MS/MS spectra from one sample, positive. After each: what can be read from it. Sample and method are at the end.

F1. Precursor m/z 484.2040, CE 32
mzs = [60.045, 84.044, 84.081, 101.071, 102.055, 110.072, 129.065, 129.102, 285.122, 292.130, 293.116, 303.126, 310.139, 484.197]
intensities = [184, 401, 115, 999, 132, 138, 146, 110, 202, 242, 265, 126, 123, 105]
Small ions: 129.102 C6H13N2O+, 129.065 C5H9N2O2+, 110.072 C5H8N3+, 102.055 C4H8NO2+, 101.071 C4H9N2O+, 84.081 C5H10N+, 84.044 C4H6NO+, 60.045 C2H6NO+. Elutes at 188 s.

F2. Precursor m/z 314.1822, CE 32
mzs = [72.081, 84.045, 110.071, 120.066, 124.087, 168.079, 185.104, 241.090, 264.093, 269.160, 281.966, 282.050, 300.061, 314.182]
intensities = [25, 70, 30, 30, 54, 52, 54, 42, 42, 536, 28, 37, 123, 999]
Losses from the precursor: CH3NO to 269.160. Small ions: 124.087 C6H10N3+, 120.066 C4H10NO3+, 110.071 C5H8N3+, 84.045 C4H6NO+. Candidate ion formulas, none certain: C13H24N5O4+ 0.36. Elutes at 189 s.

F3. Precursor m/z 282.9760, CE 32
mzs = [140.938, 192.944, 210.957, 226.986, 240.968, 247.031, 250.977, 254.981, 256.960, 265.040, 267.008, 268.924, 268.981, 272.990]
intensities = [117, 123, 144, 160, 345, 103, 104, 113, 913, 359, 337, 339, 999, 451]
Reads as inorganic or metal-containing ion. (p = 0.80). Elutes at 189 s.

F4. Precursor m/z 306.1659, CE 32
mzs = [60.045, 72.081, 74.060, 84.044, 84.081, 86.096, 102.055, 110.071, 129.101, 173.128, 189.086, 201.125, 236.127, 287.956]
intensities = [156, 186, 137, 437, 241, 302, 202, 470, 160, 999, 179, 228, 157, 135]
Best ion formula, uncertain: C12H24N3O6+. (p = 0.64). Elutes at 190 s.
Peak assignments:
  60.045: C2H6NO+
  72.081: C4H10N+
  74.060: C3H8NO+
  84.044: C4H6NO+
  84.081: C5H10N+
  86.096: C5H12N+
  102.055: C4H8NO2+
  110.071: C5H8N3+ (loss of C7H16O6)
  173.128: C8H17N2O2+ (loss of C4H7NO4)
  189.086: C7H13N2O4+ (loss of C5H11NO2)
Chance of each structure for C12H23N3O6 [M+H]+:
  Ser-Leu-Ser, CC(C)CC(NC(=O)C(N)CO)C(=O)NC(CO)C(=O)O: 24%
  Thr-Val-Ser, CC(C)C(NC(=O)C(N)C(C)O)C(=O)NC(CO)C(=O)O: 8%
  Ser-Ile-Ser, CCC(C)C(NC(=O)C(N)CO)C(=O)NC(CO)C(=O)O: 7%
  Ile-Ser-Ser, CCC(C)C(N)C(=O)NC(CO)C(=O)NC(CO)C(=O)O: 6%
  not listed: 55%

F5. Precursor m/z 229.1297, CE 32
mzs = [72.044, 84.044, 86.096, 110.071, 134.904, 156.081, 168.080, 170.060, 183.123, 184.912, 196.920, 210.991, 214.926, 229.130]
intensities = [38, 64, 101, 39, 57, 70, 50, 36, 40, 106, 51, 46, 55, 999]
Losses from the precursor: CH2O2 to 183.123. Small ions: 110.071 C5H8N3+, 86.096 C5H12N+, 84.044 C4H6NO+, 72.044 C3H6NO+. The spectrum may be mixed. Elutes at 190 s.

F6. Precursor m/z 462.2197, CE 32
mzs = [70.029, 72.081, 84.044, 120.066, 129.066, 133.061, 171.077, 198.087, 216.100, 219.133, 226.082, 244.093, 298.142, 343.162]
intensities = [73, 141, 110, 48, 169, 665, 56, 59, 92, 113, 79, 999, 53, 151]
Small ions: 171.077 C7H11N2O3+, 129.066 C5H9N2O2+, 84.044 C4H6NO+, 72.081 C4H10N+, 70.029 C3H4NO+. Elutes at 191 s.

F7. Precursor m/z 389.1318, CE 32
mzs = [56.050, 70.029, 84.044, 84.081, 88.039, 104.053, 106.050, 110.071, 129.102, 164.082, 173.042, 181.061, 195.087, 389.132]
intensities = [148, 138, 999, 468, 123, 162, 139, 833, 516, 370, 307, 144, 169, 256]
Tentatively Tryptophan 2-C-mannoside, NC(Cc1c(C2OC(CO)C(O)C(O)C2O)[nH]c2ccccc12)C(=O)O (C17H22N2O7, [M+Na]+). Another ion of the same compound would help confirm this. (p = 0.50) The spectrum may be mixed. Elutes at 193 s.
Peak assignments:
  56.050: C3H6N+
  70.029: C3H4NO+
  84.044: C4H6NO+
  84.081: C5H10N+
  88.039: C3H6NO2+
  106.050: C3H8NO3+
  129.102: C6H13N2O+
  164.082: C10H12O2+•
  173.042: C5H10NaO5+
  181.061: C8H9N2O3+
  195.087: C7H15O6+ (loss of C10H7N2NaO)
  389.132: C17H22N2NaO7+ (precursor)

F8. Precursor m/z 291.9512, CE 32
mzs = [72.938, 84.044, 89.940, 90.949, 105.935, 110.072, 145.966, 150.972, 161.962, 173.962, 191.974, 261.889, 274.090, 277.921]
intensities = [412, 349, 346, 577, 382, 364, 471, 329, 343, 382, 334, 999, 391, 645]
Reads as inorganic or metal-containing ion. (p = 0.65). Elutes at 194 s.

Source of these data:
Source: Homo sapiens
Instrument: Thermo Q Exactive HF-X Orbitrap
Study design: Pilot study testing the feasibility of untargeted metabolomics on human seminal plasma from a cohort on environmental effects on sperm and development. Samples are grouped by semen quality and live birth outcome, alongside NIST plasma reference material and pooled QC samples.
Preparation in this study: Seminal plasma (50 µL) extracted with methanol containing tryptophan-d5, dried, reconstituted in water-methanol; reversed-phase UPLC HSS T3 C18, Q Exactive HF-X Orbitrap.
Sample: birth outcome: Live birth; clinical group: normal semen quality; material: seminal plasma
Data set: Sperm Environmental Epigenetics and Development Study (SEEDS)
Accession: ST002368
